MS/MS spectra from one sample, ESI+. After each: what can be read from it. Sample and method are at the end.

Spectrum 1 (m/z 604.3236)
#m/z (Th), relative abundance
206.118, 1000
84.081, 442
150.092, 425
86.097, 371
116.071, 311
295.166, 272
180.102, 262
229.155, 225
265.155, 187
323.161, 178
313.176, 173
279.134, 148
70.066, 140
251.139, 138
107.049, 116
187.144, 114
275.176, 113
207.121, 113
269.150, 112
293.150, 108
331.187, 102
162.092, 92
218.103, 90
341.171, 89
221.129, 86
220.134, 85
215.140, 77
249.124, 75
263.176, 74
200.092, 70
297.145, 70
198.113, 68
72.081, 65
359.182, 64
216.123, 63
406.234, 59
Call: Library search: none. Formula candidates: C31H46N3O9+ (score 0.44, explains 100%). Small ions: 150.092 C9H12NO+, 116.071 C5H10NO2+, 107.049 C7H7O+, 86.097 C5H12N+, 84.081 C5H10N+, 72.081 C4H10N+, 70.066 C4H8N+. Eluted at 2.5 min.

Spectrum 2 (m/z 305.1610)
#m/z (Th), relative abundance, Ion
70.066, 1000, C4H8N+
112.087, 494, C5H10N3+
305.161, 111, C15H21N4O3+ precursor
131.129, 104, C5H15N4+
98.060, 88, C5H8NO+
157.109, 84, C6H13N4O+
72.081, 64, C4H10N+
114.103, 52, C5H12N3+
71.069, 39, 
145.134, 38, 
137.060, 27, 
163.039, 23, 
115.087, 23, 
227.165, 22, 
60.056, 22, 
113.090, 22, 
55.055, 22, 
97.076, 22, 
177.055, 21, 
Call: Best ion formula, uncertain: C15H21N4O3+. Eluted at 2.5 min.
Ranked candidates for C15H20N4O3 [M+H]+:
- COc1cc(C=CC(=O)NC2CCCN2C(=N)N)ccc1O (in silico) 0.13
- none of these 0.87

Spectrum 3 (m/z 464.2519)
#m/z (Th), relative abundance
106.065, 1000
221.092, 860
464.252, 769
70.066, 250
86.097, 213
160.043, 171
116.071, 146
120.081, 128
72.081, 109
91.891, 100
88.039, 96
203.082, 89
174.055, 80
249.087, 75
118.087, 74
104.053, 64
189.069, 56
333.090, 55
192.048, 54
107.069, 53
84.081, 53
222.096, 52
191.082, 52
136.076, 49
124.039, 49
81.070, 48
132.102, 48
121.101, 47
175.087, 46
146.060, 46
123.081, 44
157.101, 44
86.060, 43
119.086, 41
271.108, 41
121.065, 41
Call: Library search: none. No confident formula. Small ions: 120.081 C8H10N+, 118.087 C5H12NO2+, 116.071 C5H10NO2+, 106.065 C7H8N+, 88.039 C3H6NO2+, 86.097 C5H12N+, 84.081 C5H10N+, 72.081 C4H10N+, 70.066 C4H8N+. Eluted at 2.5 min.

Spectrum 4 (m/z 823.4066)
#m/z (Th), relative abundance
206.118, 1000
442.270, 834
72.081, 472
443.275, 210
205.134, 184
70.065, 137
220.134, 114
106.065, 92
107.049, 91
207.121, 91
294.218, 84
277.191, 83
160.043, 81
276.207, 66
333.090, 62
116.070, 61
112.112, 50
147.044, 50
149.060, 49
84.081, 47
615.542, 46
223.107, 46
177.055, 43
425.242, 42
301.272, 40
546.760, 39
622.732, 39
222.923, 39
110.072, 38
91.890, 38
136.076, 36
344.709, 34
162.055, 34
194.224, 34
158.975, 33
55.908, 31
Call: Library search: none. No confident formula. Small ions: 116.070 C5H10NO2+, 107.049 C7H7O+, 106.065 C7H8N+, 72.081 C4H10N+, 70.065 C4H8N+. Eluted at 2.5 min.

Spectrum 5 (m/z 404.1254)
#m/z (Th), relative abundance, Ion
241.144, 1000, C13H21O4+
326.148, 682, C16H21N3NaO3+
255.074, 474, C12H12N2NaO3+
84.081, 266, C5H10N+
167.107, 259, C10H15O2+
86.097, 221, C5H12N+
404.126, 209, C17H23N3NaO5S+ precursor
242.148, 188, 
126.091, 155, C7H12NO+
327.151, 137, 
195.138, 123, C12H19O2+
70.065, 115, C4H8N+
116.071, 110, C5H10NO2+
316.166, 106, C17H22N3O3+
129.055, 102, C6H9O3+
222.059, 99, C11H12NO2S+
139.112, 98, C9H15O+
332.168, 96, 
157.086, 93, C8H13O3+
83.049, 91, C5H7O+
187.144, 86, C9H19N2O2+
177.128, 82, C12H17O+
129.091, 82, C7H13O2+
245.090, 78, C11H14N2NaO3+
133.101, 77, C10H13+
93.070, 74, C7H9+
95.086, 73, C7H11+
277.094, 73, 
111.081, 70, C7H11O+
69.034, 70, C4H5O+
256.078, 68, 
147.044, 65, C9H7O2+
151.050, 65, C7H7N2O2+
121.028, 64, C7H5O2+
240.033, 64, C10H10NO4S+
107.049, 63, C7H7O+
Call: Likely formula C17H23N3O5S ([M+Na]+, ion C17H23N3NaO5S+). Class: Carboxylic acids and derivatives. Another ion of the same compound would help confirm this. Eluted at 2.5 min.

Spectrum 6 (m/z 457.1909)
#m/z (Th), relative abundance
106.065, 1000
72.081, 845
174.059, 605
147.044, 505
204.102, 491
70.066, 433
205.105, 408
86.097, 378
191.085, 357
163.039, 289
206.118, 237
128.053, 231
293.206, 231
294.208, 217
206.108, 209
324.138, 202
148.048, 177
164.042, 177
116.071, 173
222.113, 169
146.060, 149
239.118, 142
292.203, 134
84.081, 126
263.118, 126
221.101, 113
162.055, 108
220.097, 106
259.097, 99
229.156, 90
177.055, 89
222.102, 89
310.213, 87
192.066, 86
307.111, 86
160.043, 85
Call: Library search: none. Formula candidates: C23H29N4O4S+ (score 0.58, explains 93%). The first would be C23H28N4O4S as [M+H]+. Under C23H29N4O4S+: assigned ions: 324.138 C15H22N3O3S+, 307.111 C15H19N2O3S+, 259.097 C15H15O4+, 229.156 C11H21N2O3+, 222.113 C12H16NO3+, 222.102 C14H12N3+, 221.101 C13H17OS+, 220.097 C12H14NO3+, 206.118 C12H16NO2+, 205.105 C13H17S+, 204.102 C12H14NO2+, 192.066 C10H10NO3+, 177.055 C10H9O3+, 174.059 C7H12NO2S+, 163.039 C9H7O3+, 162.055 C9H8NO2+, 160.043 C6H10NO2S+, 147.044 C9H7O2+, 146.060 C9H8NO+, 128.053 C6H10NS+, 116.071 C5H10NO2+, 106.065 C7H8N+, 86.097 C5H12N+, 84.081 C5H10N+, 72.081 C4H10N+, 70.066 C4H8N+. Eluted at 2.5 min.

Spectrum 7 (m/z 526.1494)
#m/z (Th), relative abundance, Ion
336.075, 1000, C12H18NO8S+
318.065, 859, C12H16NO7S+
114.037, 569, C5H8NS+
300.054, 385, C12H14NO6S+
160.043, 347, C6H10NO2S+
226.054, 155, C10H12NO3S+
337.078, 139, 
70.066, 127, C4H8N+
319.068, 98, 
106.065, 69, C7H8N+
191.082, 63, C10H11N2O2+
86.097, 52, C5H12N+
301.057, 52, 
97.028, 46, C5H5O2+
85.029, 45, C4H5O2+
84.081, 38, 
72.081, 34, 
87.026, 30, 
141.018, 28, 
304.112, 25, 
116.071, 25, 
142.033, 24, 
84.045, 21, 
255.088, 20, 
Call: Best ion formula, uncertain: C22H28N3O10S+. Eluted at 2.5 min.

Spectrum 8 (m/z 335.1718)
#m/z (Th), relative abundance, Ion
70.066, 1000, C4H8N+
112.087, 445, C5H10N3+
86.097, 122, C5H12N+
335.172, 64, C16H23N4O4+ precursor
162.055, 60, C9H8NO2+
146.060, 54, C9H8NO+
160.043, 47, 
71.069, 46, 
84.081, 39, 
120.081, 30, 
166.086, 26, 
207.065, 25, 
126.022, 24, 
114.037, 23, 
106.065, 23, 
113.090, 23, 
147.081, 22, 
147.044, 21, 
Call: Best ion formula, uncertain: C16H23N4O4+. Eluted at 2.5 min.

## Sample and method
Source: Mus musculus
Acquired on: Q Exactive
Preparation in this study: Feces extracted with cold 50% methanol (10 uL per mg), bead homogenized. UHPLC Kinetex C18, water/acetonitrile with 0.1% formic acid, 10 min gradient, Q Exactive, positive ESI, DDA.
Material: feces
Method: C18 positive mode DDA Q Exactive
Data set: Maternal Infant Mouse Antibiotics
